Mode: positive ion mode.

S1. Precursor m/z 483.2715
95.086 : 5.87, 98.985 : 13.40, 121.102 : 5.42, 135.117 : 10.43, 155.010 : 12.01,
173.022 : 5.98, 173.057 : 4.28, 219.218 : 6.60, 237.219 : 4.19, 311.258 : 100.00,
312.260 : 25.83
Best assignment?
Likely formula C22H43O9P ([M+H]+, ion C22H44O9P+). Likely class: Glycerophospholipids. Confidence 0.94. It comes off at 5.7 min.

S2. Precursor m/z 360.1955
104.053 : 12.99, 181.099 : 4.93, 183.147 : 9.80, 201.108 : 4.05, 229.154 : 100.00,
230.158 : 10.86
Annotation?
Likely formula C16H29N3O4S ([M+H]+, ion C16H30N3O4S+). Confidence 0.89. It comes off at 2.8 min.
Candidates for C16H29N3O4S [M+H]+, with the chance of each: Met-Pro-Ile, CCC(C)C(NC(=O)C1CCCN1C(=O)C(N)CCSC)C(=O)O, p=26% | Met-Pro-Leu, CSCCC(N)C(=O)N1CCCC1C(=O)NC(CC(C)C)C(=O)O, p=21% | something else, p=53%

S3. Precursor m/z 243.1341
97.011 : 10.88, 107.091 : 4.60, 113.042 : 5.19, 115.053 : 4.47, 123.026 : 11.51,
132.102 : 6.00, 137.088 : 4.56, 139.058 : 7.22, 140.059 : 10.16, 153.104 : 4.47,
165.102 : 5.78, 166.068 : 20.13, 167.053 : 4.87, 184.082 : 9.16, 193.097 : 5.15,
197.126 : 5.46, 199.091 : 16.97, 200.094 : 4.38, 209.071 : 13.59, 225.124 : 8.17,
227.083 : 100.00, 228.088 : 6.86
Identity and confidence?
Tentative composition C11H19N2O4+. This spectrum alone may not be enough to confirm it. Much of the strong signal is not assigned to this ion. It comes off at 2.5 min.

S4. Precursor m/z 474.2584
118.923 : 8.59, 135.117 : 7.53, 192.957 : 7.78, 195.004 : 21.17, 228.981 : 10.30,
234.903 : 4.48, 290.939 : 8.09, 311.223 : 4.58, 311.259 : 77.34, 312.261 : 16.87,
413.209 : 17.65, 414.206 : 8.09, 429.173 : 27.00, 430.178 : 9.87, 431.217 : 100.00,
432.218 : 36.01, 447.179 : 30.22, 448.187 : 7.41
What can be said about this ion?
Tentatively the lipid LPE 16:1 (C21H42NO7P, [M+Na]+). Confidence 0.51. It comes off at 5.6 min.

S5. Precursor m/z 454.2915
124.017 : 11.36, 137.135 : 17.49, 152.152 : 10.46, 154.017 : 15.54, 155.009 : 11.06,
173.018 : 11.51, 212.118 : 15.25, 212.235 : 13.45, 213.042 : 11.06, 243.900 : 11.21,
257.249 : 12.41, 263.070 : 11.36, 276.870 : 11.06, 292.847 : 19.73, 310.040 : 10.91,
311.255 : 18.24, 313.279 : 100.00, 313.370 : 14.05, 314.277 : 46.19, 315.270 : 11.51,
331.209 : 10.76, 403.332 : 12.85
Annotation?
Tentative composition C21H45NO7P+. Much of the strong signal is not assigned to this ion. It comes off at 5.9 min.

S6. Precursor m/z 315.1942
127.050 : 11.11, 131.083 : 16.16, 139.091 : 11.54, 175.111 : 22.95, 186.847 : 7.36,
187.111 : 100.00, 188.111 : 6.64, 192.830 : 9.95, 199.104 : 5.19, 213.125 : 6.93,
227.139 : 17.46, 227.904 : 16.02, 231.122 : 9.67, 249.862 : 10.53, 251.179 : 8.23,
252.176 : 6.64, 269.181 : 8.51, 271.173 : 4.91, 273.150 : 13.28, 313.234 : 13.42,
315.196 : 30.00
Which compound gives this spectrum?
[M+H]+ of C20H26O3; a weak lead is CC(C)c1ccc2c(c1)C(=O)CC1C(C)(C(=O)O)CCCC21C or something close to it. Confidence 0.51. It comes off at 5.8 min.
Candidates for C20H26O3 [M+H]+, with the chance of each: CC(C)c1ccc2c(c1)C(=O)CC1C(C)(C(=O)O)CCCC21C, p=36% | something else, p=64%

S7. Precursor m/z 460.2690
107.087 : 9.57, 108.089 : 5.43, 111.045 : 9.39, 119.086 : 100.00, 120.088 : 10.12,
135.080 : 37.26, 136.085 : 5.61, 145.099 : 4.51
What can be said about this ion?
The ion is C26H38NO6+. A better scan would help confirm this. Confidence 0.97. It comes off at 5.4 min.

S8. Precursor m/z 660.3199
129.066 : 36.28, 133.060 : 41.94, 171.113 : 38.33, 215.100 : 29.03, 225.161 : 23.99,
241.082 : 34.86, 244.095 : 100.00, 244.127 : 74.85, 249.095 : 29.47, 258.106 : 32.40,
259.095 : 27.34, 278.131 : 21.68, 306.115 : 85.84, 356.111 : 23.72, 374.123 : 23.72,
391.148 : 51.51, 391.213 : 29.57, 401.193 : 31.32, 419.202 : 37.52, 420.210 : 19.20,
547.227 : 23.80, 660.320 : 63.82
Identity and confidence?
Likely formula C27H45N7O12 ([M+H]+, ion C27H46N7O12+). Confidence 0.79. It comes off at 2.1 min.

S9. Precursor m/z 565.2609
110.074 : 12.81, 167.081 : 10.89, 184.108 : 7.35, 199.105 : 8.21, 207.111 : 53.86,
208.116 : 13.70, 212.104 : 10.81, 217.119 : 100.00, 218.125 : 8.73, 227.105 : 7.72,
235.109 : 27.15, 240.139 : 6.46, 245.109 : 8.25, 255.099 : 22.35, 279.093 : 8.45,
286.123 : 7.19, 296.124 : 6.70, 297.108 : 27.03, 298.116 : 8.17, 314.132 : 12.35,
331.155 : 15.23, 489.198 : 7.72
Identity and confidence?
Likely formula C25H36N6O9 ([M+H]+, ion C25H37N6O9+). Likely class: Polypeptides. A better scan would help confirm this. Confidence 0.93. It comes off at 2.4 min.
Candidates for C25H36N6O9 [M+H]+, with the chance of each: CC(O)C(NC(=O)C1CCCN1C(=O)C(CC(N)=O)NC(=O)C(Cc1ccccc1)NC(=O)C(N)CO)C(=O)O (in silico), p=18% | something else, p=82%

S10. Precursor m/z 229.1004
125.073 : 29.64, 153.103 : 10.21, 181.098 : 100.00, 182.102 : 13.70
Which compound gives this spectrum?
Losses from the precursor: CH4S to 181.098. [M+H]+ of C10H16N2O2S; a weak lead is cyclo(methionylpropyl), CSCCC1NC(=O)C2CCCN2C1=O or something close to it. Confidence 0.59. It comes off at 2.3 min.
Candidates for C10H16N2O2S [M+H]+, with the chance of each: cyclo(methionylpropyl), CSCCC1NC(=O)C2CCCN2C1=O, p=59% | something else, p=41%

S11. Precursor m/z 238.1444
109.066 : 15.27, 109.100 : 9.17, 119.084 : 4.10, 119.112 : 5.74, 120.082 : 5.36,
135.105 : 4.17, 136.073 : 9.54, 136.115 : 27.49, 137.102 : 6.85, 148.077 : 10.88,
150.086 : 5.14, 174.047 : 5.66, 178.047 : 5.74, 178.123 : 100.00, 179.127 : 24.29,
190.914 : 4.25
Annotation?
Losses from the precursor: C2H4O2 to 178.123. Likely formula C13H19NO3 ([M+H]+, ion C13H20NO3+). A better scan would help confirm this. Confidence 0.83. It comes off at 4.6 min.

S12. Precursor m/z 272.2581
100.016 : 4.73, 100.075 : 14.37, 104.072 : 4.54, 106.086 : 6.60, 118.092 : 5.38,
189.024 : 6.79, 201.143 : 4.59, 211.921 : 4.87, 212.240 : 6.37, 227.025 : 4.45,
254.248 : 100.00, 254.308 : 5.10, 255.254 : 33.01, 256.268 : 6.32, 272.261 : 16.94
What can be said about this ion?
Losses from the precursor: H2O to 254.248. Likely formula C16H33NO2 ([M+H]+, ion C16H34NO2+). A better scan would help confirm this. Confidence 0.72. It comes off at 5.0 min.

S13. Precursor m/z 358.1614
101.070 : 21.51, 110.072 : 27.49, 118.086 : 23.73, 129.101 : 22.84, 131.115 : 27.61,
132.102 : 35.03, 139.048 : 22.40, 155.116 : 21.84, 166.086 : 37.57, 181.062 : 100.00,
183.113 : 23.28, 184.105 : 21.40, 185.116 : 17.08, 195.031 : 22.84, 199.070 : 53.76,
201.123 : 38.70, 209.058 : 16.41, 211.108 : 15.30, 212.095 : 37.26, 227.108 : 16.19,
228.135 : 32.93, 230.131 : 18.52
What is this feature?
Fragments with one fitting formula: 118.086 C5H12NO2+, 101.070 C4H9N2O+. Ranked ion formulas (unconfirmed): C16H20N7O3+ 0.11. It comes off at 2.4 min.

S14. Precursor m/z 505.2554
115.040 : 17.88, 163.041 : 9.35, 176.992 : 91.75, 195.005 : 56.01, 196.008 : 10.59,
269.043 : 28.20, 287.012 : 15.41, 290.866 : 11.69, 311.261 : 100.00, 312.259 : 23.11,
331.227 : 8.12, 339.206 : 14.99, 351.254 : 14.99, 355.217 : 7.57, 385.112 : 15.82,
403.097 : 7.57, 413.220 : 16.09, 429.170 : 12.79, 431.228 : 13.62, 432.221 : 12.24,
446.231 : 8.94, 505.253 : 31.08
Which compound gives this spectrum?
Tentative composition C22H43NaO9P+. Likely class: Glycerophospholipids. Confidence 0.58. It comes off at 5.7 min.

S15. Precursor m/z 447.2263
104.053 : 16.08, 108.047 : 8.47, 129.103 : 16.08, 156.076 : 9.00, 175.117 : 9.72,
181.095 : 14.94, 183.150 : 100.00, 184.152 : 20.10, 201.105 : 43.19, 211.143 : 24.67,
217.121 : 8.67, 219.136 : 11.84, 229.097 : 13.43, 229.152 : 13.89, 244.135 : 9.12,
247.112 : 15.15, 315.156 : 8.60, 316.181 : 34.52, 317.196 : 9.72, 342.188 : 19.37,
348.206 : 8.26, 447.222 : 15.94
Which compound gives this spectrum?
Tentative composition C19H35N4O6S+. Confidence 0.57. It comes off at 2.4 min.

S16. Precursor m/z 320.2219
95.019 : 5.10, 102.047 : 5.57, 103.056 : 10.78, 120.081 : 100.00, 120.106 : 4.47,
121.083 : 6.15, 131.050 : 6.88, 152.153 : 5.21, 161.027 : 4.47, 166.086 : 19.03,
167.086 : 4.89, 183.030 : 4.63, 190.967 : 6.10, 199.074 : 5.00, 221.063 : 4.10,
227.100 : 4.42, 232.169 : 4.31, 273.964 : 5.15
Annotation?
[M+H]+ of C19H29NO3; best candidate, uncertain: Phe-C10:0, CCCCCCCCCC(=O)NC(Cc1ccccc1)C(=O)O. Likely class: Carboxylic acids and derivatives. Confidence 0.56. It comes off at 5.9 min.
Candidates for C19H29NO3 [M+H]+, with the chance of each: Phe-C10:0, CCCCCCCCCC(=O)NC(Cc1ccccc1)C(=O)O, p=56% | something else, p=44%

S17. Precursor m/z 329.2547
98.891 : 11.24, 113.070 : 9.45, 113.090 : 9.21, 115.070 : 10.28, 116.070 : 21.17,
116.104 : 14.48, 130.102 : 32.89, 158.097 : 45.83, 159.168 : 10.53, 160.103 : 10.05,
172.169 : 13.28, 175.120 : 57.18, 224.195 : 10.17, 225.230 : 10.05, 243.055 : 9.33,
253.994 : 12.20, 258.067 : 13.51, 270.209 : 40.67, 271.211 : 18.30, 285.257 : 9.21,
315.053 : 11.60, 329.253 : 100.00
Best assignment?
Likely formula C16H32N4O3 ([M+H]+, ion C16H33N4O3+). It comes off at 4.2 min.

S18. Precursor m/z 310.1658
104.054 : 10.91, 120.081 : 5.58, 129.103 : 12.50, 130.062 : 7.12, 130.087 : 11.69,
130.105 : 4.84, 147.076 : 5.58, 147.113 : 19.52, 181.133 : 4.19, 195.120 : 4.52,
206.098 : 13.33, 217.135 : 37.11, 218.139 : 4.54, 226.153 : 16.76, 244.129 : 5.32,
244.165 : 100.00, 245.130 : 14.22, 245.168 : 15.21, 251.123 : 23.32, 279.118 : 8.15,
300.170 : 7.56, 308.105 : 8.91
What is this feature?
Fragments with one fitting formula: 147.076 C5H11N2O3+, 120.081 C8H10N+. It comes off at 2.8 min.

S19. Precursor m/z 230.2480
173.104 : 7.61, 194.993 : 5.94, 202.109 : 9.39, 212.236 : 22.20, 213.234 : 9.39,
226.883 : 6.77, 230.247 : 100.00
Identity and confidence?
Tentative composition C14H32NO+. It comes off at 4.9 min.

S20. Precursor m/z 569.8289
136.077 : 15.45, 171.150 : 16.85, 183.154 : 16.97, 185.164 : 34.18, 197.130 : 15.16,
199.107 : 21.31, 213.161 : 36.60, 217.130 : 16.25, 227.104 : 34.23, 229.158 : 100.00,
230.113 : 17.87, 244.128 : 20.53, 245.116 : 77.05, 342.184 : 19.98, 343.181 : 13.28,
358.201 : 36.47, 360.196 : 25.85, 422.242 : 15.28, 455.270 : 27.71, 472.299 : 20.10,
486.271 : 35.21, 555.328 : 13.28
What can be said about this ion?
Fragments with one fitting formula: 136.077 C8H10NO+. It comes off at 3.9 min.

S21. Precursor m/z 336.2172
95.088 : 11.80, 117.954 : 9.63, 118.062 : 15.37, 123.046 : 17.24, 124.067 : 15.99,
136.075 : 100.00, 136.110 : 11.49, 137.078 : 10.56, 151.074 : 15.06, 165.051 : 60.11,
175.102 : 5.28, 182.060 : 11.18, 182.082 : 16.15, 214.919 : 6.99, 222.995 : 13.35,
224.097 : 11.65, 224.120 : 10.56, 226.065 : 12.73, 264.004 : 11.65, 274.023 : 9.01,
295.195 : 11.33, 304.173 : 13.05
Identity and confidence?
[M+H]+ of C19H29NO4; probably C10:0 N-Acyl Tyrosine, CCCCCCCCCC(=O)NC(Cc1ccc(O)cc1)C(=O)O or a near isomer. Much of the strong signal is not assigned to this ion. It comes off at 5.2 min.

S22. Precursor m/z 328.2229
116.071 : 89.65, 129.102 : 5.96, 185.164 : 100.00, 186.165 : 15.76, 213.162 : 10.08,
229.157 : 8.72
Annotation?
[M+H]+ of C16H29N3O4; a weak lead is Ile-Val-Pro, CCC(C)C(N)C(=O)NC(C(=O)N1CCCC1C(=O)O)C(C)C or something close to it. Likely class: Carboxylic acids and derivatives. Confidence 0.52. It comes off at 2.2 min.
Candidates for C16H29N3O4 [M+H]+, with the chance of each: Val-Leu-Pro, CC(C)CC(NC(=O)C(N)C(C)C)C(=O)N1CCCC1C(=O)O, p=11% | Val-Ile-Pro, CCC(C)C(NC(=O)C(N)C(C)C)C(=O)N1CCCC1C(=O)O, p=10% | Ile-Val-Pro, CCC(C)C(N)C(=O)NC(C(=O)N1CCCC1C(=O)O)C(C)C, p=5% | something else, p=74%

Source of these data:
Organism or sample type: Vibrio mediterranei
Mass spectrometer: maXis
Sample: method: C18 reversed phase, ESI positive, maXis Q-TOF; treatment: monoculture; material: bacterial culture; setting: 28 °C
Study: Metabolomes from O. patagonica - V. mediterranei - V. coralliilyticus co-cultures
